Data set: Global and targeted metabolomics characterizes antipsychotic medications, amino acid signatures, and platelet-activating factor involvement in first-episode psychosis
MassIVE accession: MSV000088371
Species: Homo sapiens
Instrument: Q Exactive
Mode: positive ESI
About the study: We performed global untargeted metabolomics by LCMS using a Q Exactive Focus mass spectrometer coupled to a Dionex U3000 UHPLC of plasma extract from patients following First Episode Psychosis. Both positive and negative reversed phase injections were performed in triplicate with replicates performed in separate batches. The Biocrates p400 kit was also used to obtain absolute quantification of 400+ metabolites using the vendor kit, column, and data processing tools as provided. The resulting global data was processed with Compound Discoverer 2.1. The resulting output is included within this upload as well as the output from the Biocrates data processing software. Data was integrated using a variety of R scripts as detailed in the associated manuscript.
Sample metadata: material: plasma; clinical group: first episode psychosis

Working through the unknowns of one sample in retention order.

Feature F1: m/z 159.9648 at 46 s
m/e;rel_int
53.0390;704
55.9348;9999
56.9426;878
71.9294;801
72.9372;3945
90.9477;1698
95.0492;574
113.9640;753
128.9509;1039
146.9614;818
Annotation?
Reads as inorganic or metal-containing ion.

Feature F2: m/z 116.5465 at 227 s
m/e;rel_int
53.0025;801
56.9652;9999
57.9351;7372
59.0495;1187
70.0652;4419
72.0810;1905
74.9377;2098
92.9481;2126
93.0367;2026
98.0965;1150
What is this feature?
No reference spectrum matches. No confident formula.

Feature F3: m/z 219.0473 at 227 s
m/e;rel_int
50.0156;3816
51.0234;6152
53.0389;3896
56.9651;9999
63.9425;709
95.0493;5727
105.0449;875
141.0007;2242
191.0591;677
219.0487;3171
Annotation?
Best structure, with high confidence: Diphenylsulfone, O=S(=O)(c1ccccc1)c1ccccc1 (C12H10O2S, [M+H]+). Likely class: Benzene and substituted derivatives.
Peak formulas, by exact mass: 50.0156 C4H2+•; 51.0234 C4H3+; 53.0389 C4H5+; 95.0493 C6H7O+; 141.0007 C6H5O2S+ (*S(=O)(=O)c1ccccc1); 219.0487 C12H11O2S+ (precursor)
Ranked candidates for C12H10O2S [M+H]+: Diphenylsulfone, O=S(=O)(c1ccccc1)c1ccccc1, p=0.92; something else, p=0.08

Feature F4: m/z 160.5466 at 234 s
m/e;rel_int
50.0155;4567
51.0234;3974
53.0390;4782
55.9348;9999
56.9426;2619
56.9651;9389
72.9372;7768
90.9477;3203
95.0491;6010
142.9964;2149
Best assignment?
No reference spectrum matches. No confident formula.

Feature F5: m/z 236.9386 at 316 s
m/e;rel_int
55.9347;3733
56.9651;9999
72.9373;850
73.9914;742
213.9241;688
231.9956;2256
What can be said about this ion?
Reads as inorganic or metal-containing ion.

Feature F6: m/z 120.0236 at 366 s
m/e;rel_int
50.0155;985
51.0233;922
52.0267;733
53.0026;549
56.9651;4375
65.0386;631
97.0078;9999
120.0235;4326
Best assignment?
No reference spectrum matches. No confident formula.

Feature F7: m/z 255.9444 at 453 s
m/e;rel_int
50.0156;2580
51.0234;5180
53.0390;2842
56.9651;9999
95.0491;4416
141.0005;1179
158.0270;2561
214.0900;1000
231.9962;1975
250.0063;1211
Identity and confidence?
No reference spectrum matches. No confident formula. By mass alone: 53.0390 C4H5+, 51.0234 C4H3+.

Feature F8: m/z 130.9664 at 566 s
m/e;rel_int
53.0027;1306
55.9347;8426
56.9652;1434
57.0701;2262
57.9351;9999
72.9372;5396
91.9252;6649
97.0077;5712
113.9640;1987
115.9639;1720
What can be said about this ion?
Reads as inorganic or metal-containing ion.

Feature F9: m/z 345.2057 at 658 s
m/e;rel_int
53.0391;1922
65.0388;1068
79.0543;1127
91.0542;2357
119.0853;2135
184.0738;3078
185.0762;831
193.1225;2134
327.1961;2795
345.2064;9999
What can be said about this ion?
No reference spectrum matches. No confident formula. Precursor loses H2O to 327.1961. By mass alone: 119.0853 C9H11+, 91.0542 C7H7+, 79.0543 C6H7+, 65.0388 C5H5+, 53.0391 C4H5+. Possible markers: 91.0542 (benzyl or tropylium).

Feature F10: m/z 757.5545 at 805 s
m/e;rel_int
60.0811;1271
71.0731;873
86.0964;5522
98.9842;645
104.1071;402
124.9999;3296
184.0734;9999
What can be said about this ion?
Likely the lipid PC 34:3 (C42H78NO8P, [M+H]+). What was isolated is the M+1 isotope of that ion.

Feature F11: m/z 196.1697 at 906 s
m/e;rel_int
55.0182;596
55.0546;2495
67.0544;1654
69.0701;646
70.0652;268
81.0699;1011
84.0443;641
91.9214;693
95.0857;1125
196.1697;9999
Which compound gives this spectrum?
Ion C12H22NO+, likely [M+H]+ of C12H21NO; structure open.
Peak formulas, by exact mass: 55.0182 C3H3O+; 55.0546 C4H7+; 67.0544 C5H7+; 69.0701 C5H9+; 70.0652 C4H8N+; 81.0699 C6H9+; 84.0443 C4H6NO+; 95.0857 C7H11+; 196.1697 C12H22NO+ (precursor)
Ranked candidates for C12H21NO [M+H]+: 5-[(E)-oct-1-enyl]pyrrolidin-2-one, CCCCCCC=CC1CCC(=O)N1, p=0.16; something else, p=0.84
